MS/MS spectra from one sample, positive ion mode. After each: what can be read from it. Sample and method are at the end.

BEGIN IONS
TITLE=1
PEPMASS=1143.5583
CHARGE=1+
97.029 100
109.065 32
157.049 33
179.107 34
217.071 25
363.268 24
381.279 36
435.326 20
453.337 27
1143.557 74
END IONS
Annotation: Composition C54H88NaO24+; not identified further. This scan alone may not settle the call. Confidence 0.95. Retention time: 6.1 min.
Assigned peaks: 1143.557 = precursor; 453.337 = C30H45O3+; 435.326 = C30H43O2+; 381.279 = C26H37O2+; 363.268 = C26H35O+; 217.071 = C9H13O6+; 179.107 = C11H15O2+; 157.049 = C7H9O4+; 109.065 = C7H9O+; 97.029 = C5H5O2+

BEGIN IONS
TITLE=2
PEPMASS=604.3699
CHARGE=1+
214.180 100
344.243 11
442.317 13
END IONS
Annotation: Losses from the precursor: C6H10O5 to 442.317. Tentative formulas, best first: C30H54NO11+ (score 0.76, explains 89%). Assuming C30H54NO11+: fragment formulas: 442.317 C24H44NO6+, 344.243 C18H34NO5+, 214.180 C12H24NO2+. Retention time: 6.2 min.

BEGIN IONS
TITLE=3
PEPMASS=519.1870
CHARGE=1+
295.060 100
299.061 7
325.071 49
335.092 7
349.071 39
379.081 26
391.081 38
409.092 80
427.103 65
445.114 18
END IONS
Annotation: Ion C26H31O11+, likely [M+H]+ of C26H30O11; structure open. Some main peaks are unassigned, so the spectrum may be mixed. Retention time: 6.2 min.

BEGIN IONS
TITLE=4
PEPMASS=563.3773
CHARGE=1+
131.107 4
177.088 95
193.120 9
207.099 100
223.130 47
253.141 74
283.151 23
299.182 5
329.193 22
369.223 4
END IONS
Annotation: Tentative formulas, best first: C27H56NaO10+ (score 0.21, explains 81%). Retention time: 6.2 min.

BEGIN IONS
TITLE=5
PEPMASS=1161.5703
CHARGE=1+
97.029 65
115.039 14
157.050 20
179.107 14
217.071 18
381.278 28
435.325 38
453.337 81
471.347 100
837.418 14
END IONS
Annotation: Ion formula probably C56H89O25+. Confidence 0.63. Retention time: 6.1 min.
Assigned peaks: 471.347 = C30H47O4+; 453.337 = C30H45O3+; 435.325 = C30H43O2+; 381.278 = C26H37O2+; 217.071 = C9H13O6+; 179.107 = C11H15O2+; 157.050 = C7H9O4+; 115.039 = C5H7O3+; 97.029 = C5H5O2+

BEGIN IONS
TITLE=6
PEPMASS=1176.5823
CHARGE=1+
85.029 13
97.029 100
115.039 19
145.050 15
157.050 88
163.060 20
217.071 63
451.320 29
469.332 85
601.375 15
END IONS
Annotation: Ion C56H90NO25+, likely [M+NH4]+ of C56H86O25; structure open. This scan alone may not settle the call. Confidence 0.77. Retention time: 6.3 min.
Assigned peaks: 469.332 = C30H45O4+; 451.320 = C30H43O3+; 217.071 = C9H13O6+; 163.060 = C6H11O5+; 157.050 = C7H9O4+; 145.050 = C6H9O4+; 115.039 = C5H7O3+; 97.029 = C5H5O2+; 85.029 = C4H5O2+

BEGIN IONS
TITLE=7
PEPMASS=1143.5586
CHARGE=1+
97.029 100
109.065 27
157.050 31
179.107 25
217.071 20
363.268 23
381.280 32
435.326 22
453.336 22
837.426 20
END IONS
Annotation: Composition C54H88NaO24+; not identified further. This scan alone may not settle the call. Confidence 0.95. Retention time: 6.1 min.
Assigned peaks: 453.336 = C30H45O3+; 435.326 = C30H43O2+; 381.280 = C26H37O2+; 363.268 = C26H35O+; 217.071 = C9H13O6+; 179.107 = C11H15O2+; 157.050 = C7H9O4+; 109.065 = C7H9O+; 97.029 = C5H5O2+

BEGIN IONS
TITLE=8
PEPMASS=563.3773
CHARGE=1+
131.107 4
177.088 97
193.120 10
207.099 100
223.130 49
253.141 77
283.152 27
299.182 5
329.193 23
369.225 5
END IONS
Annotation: Tentative formulas, best first: C27H56NaO10+ (score 0.21, explains 86%). Retention time: 6.2 min.

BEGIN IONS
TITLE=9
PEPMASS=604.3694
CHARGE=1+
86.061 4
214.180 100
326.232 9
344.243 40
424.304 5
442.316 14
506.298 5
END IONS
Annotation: Ion formula probably C30H54NO11+. Another ion of the same compound would help confirm this. Confidence 0.82. Retention time: 6.0 min.
Assigned peaks: 506.298 = C24H44NO10+ loss of C6H10O; 442.316 = C24H44NO6+ loss of C6H10O5; 344.243 = C18H34NO5+; 326.232 = C18H32NO4+; 214.180 = C12H24NO2+; 86.061 = C4H8NO+

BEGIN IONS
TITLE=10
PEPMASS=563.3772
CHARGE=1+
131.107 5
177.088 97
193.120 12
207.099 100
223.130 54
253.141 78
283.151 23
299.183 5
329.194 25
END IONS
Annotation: Tentative formulas, best first: C27H56NaO10+ (score 0.62, explains 89%). If right, neutral C27H56O10, [M+Na]+. Assuming C27H56NaO10+: fragment formulas: 329.194 C15H30NaO6+, 299.183 C14H28NaO5+, 131.107 C7H15O2+. Retention time: 6.2 min.

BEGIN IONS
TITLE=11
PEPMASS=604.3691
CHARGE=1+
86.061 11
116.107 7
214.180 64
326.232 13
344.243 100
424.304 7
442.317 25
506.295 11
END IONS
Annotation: Losses from the precursor: C6H10O5 to 442.317. Tentative formulas, best first: C30H54NO11+ (score 0.76, explains 87%). Assuming C30H54NO11+: fragments: 506.295 C24H44NO10+, 442.317 C24H44NO6+, 344.243 C18H34NO5+, 326.232 C18H32NO4+, 214.180 C12H24NO2+. Retention time: 6.1 min.

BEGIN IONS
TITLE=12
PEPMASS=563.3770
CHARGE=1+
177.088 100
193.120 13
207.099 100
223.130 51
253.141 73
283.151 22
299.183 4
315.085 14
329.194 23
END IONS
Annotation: Tentative formulas, best first: C27H56NaO10+ (score 0.69, explains 82%). If right, neutral C27H56O10, [M+Na]+. Assuming C27H56NaO10+: fragment formulas: 329.194 C15H30NaO6+, 299.183 C14H28NaO5+. Retention time: 6.1 min.

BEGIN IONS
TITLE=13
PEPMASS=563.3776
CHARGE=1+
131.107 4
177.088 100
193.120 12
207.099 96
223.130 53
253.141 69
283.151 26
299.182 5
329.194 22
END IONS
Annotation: Tentative formulas, best first: C27H56NaO10+ (score 0.12, explains 88%). Retention time: 6.2 min.

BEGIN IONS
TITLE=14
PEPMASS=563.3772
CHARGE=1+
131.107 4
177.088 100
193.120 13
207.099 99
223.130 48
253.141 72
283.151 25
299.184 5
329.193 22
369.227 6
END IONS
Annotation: Tentative formulas, best first: C27H56NaO10+ (score 0.55, explains 92%). If right, neutral C27H56O10, [M+Na]+. Assuming C27H56NaO10+: assigned ions: 329.193 C15H30NaO6+, 299.184 C14H28NaO5+, 131.107 C7H15O2+. Retention time: 6.3 min.

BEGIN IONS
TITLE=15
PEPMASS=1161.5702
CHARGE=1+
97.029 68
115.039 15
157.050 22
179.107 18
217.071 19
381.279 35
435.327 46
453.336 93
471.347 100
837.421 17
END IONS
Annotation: Ion formula probably C56H89O25+. Confidence 0.63. Retention time: 6.1 min.
Assigned peaks: 471.347 = C30H47O4+; 453.336 = C30H45O3+; 435.327 = C30H43O2+; 381.279 = C26H37O2+; 217.071 = C9H13O6+; 179.107 = C11H15O2+; 157.050 = C7H9O4+; 115.039 = C5H7O3+; 97.029 = C5H5O2+

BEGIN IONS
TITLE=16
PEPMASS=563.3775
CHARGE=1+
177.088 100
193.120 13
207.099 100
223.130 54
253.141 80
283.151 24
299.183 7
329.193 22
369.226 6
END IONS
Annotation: Tentative formulas, best first: C27H56NaO10+ (score 0.30, explains 92%). Retention time: 6.2 min.

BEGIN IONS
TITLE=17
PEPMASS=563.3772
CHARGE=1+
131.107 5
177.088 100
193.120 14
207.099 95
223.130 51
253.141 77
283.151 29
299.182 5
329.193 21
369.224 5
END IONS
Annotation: Tentative formulas, best first: C27H56NaO10+ (score 0.55, explains 86%). If right, neutral C27H56O10, [M+Na]+. Assuming C27H56NaO10+: assigned ions: 329.193 C15H30NaO6+, 299.182 C14H28NaO5+, 131.107 C7H15O2+. Retention time: 6.2 min.

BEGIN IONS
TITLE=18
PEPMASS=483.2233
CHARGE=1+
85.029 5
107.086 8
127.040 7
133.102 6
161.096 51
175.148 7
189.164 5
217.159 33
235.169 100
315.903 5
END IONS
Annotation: Ion C24H35O10+, likely [M+H]+ of C24H34O10; structure open. Confidence 0.88. Retention time: 6.2 min.
Assigned peaks: 235.169 = C15H23O2+; 217.159 = C15H21O+; 189.164 = C14H21+; 175.148 = C13H19+; 161.096 = C11H13O+; 133.102 = C10H13+; 127.040 = C6H7O3+; 107.086 = C8H11+; 85.029 = C4H5O2+

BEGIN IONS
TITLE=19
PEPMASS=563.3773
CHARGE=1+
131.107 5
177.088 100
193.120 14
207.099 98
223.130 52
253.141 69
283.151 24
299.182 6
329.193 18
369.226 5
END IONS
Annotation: Tentative formulas, best first: C27H56NaO10+ (score 0.56, explains 88%). If right, neutral C27H56O10, [M+Na]+. Assuming C27H56NaO10+: main product ions: 329.193 C15H30NaO6+, 299.182 C14H28NaO5+, 131.107 C7H15O2+. Retention time: 6.3 min.

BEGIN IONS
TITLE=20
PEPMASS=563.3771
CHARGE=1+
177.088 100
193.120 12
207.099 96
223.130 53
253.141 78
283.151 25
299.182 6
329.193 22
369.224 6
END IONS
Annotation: Tentative formulas, best first: C27H56NaO10+ (score 0.67, explains 88%). If right, neutral C27H56O10, [M+Na]+. Assuming C27H56NaO10+: peaks explained: 329.193 C15H30NaO6+, 299.182 C14H28NaO5+. Retention time: 6.3 min.

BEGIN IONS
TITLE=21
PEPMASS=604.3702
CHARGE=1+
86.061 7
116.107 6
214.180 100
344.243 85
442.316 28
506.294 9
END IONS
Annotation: Losses from the precursor: C6H10O5 to 442.316. By mass alone: 116.107 C6H14NO+, 86.061 C4H8NO+. Retention time: 6.2 min.

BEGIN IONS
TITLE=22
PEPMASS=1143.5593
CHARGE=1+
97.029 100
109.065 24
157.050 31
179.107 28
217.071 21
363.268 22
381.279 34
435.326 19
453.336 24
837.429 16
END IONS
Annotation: Composition C54H88NaO24+; not identified further. This scan alone may not settle the call. Confidence 0.95. Retention time: 6.1 min.
Assigned peaks: 435.326 = C30H43O2+; 381.279 = C26H37O2+; 363.268 = C26H35O+; 217.071 = C9H13O6+; 179.107 = C11H15O2+; 157.050 = C7H9O4+; 109.065 = C7H9O+; 97.029 = C5H5O2+

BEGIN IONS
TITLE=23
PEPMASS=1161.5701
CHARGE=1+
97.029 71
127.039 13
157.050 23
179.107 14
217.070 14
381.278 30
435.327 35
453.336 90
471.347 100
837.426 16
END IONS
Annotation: Ion formula probably C56H89O25+. Confidence 0.63. Retention time: 6.1 min.
Assigned peaks: 837.426 = C43H65O16+; 471.347 = C30H47O4+; 453.336 = C30H45O3+; 435.327 = C30H43O2+; 381.278 = C26H37O2+; 217.070 = C9H13O6+; 179.107 = C11H15O2+; 157.050 = C7H9O4+; 127.039 = C6H7O3+; 97.029 = C5H5O2+

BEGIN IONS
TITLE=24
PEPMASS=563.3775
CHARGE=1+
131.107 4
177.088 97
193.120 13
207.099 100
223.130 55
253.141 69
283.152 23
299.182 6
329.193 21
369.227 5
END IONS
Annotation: Tentative formulas, best first: C27H56NaO10+ (score 0.15, explains 86%). Retention time: 6.3 min.

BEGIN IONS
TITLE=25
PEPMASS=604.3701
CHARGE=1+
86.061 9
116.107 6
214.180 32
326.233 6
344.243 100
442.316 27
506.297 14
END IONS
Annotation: Tentative formulas, best first: C30H54NO11+ (score 0.66, explains 87%). Assuming C30H54NO11+: fragments: 506.297 C24H44NO10+, 442.316 C24H44NO6+, 344.243 C18H34NO5+, 326.233 C18H32NO4+, 214.180 C12H24NO2+. Retention time: 6.3 min.

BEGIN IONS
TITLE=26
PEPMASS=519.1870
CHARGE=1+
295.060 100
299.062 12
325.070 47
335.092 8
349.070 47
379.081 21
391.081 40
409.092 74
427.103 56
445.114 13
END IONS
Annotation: Ion C26H31O11+, likely [M+H]+ of C26H30O11; structure open. Some main peaks are unassigned, so the spectrum may be mixed. Retention time: 6.2 min.

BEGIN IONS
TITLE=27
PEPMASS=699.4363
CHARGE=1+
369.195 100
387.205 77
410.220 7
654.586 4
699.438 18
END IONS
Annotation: Tentative formulas, best first: C39H65NaO7P+ (score 0.11, explains 80%). Retention time: 6.3 min.

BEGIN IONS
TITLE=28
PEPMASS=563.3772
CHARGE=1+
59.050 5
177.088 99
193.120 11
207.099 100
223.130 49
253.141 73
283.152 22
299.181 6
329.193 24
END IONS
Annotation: Tentative formulas, best first: C27H56NaO10+ (score 0.26, explains 76%). Retention time: 6.1 min.

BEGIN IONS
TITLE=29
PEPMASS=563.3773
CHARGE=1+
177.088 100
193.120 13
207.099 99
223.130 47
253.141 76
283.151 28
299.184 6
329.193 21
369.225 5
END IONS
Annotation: Tentative formulas, best first: C27H56NaO10+ (score 0.34, explains 86%). Retention time: 6.3 min.

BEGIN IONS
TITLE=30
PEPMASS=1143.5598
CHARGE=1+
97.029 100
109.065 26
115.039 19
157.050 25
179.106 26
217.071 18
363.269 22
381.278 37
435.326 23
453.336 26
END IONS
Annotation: Composition C54H88NaO24+; not identified further. This scan alone may not settle the call. Confidence 0.95. Retention time: 6.1 min.
Assigned peaks: 435.326 = C30H43O2+; 381.278 = C26H37O2+; 363.269 = C26H35O+; 217.071 = C9H13O6+; 179.106 = C11H15O2+; 157.050 = C7H9O4+; 115.039 = C5H7O3+; 109.065 = C7H9O+; 97.029 = C5H5O2+

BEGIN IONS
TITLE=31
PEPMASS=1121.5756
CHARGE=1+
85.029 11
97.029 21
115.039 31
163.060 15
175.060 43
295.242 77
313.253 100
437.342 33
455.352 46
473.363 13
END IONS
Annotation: Ion formula probably C54H89O24+. Confidence 0.63. Retention time: 6.0 min.
Assigned peaks: 473.363 = C30H49O4+; 455.352 = C30H47O3+; 437.342 = C30H45O2+; 313.253 = C22H33O+; 295.242 = C22H31+; 175.060 = C7H11O5+; 163.060 = C6H11O5+; 115.039 = C5H7O3+; 97.029 = C5H5O2+; 85.029 = C4H5O2+

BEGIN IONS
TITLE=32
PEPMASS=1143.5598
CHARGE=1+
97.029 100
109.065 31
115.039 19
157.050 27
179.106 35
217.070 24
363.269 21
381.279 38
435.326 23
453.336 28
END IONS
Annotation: Composition C54H88NaO24+; not identified further. This scan alone may not settle the call. Confidence 0.95. Retention time: 6.1 min.
Assigned peaks: 453.336 = C30H45O3+; 435.326 = C30H43O2+; 381.279 = C26H37O2+; 363.269 = C26H35O+; 217.070 = C9H13O6+; 179.106 = C11H15O2+; 157.050 = C7H9O4+; 115.039 = C5H7O3+; 109.065 = C7H9O+; 97.029 = C5H5O2+

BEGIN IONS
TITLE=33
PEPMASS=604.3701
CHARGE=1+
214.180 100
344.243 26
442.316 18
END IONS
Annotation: Losses from the precursor: C6H10O5 to 442.316. Tentative formulas, best first: C30H54NO11+ (score 0.75, explains 100%). Assuming C30H54NO11+: main product ions: 442.316 C24H44NO6+, 344.243 C18H34NO5+, 214.180 C12H24NO2+. Retention time: 6.2 min.

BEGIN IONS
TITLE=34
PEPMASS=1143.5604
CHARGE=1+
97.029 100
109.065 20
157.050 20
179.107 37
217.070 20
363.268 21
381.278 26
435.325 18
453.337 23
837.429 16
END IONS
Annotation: Composition C54H88NaO24+; not identified further. This scan alone may not settle the call. Confidence 0.92. Retention time: 6.1 min.
Assigned peaks: 453.337 = C30H45O3+; 381.278 = C26H37O2+; 363.268 = C26H35O+; 217.070 = C9H13O6+; 179.107 = C11H15O2+; 157.050 = C7H9O4+; 109.065 = C7H9O+; 97.029 = C5H5O2+

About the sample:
Species: Ratibida pinnata
Instrument: Orbitrap Fusion
Study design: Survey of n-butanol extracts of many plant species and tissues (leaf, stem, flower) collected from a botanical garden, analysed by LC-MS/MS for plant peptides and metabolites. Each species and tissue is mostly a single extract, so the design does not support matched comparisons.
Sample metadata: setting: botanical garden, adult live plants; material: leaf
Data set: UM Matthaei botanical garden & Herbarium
